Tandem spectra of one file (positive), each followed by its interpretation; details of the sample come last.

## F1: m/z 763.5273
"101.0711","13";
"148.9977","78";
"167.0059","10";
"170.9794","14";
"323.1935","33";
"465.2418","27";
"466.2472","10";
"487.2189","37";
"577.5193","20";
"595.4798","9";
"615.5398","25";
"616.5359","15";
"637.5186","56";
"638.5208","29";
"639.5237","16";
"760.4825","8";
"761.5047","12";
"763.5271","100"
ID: Best ion formula, uncertain: C42H77NaO8P+. This ion alone may not settle the call. RT 12.2 min.

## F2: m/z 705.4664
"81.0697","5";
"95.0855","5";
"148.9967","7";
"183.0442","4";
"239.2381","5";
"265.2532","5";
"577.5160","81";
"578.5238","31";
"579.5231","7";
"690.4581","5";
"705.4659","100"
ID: Low-mass fragments fit 95.0855 C7H11+, 81.0697 C6H9+. Formula: undetermined. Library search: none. RT 12.2 min.

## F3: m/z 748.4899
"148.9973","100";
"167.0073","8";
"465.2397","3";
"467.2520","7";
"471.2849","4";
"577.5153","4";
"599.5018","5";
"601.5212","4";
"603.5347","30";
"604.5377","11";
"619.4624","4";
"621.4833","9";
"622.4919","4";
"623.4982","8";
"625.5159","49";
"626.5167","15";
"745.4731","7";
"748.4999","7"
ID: Candidate ion formulas, none certain: C40H72NNaO8P+ (90% of fragment height). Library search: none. RT 12.7 min.

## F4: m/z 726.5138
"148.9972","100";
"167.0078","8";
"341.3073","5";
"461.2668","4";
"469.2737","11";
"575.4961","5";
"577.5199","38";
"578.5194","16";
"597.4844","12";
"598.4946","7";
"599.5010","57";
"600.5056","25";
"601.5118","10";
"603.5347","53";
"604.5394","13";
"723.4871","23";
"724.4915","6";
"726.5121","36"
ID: Best ion formula, uncertain: C41H74O8P+. What was isolated is the M+1 isotope of that ion. RT 13.0 min.

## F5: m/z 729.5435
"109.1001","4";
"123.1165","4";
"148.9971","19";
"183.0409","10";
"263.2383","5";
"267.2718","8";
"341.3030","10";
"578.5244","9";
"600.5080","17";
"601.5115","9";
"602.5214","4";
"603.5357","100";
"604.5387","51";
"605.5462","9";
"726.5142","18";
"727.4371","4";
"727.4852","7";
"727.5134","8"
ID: The ion is C41H78O8P+. This scan alone may not settle the call. RT 13.1 min.

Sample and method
Source given for the study: food metagenome
Mass spectrometer: maXis
Study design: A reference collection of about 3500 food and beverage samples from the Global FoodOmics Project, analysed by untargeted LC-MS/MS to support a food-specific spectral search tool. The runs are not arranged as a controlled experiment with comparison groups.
Extract: ethanol
Method: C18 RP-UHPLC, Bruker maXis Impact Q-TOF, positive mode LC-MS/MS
Material: food and beverage
Study: Global Foodomics dataset 3500
Tags: food
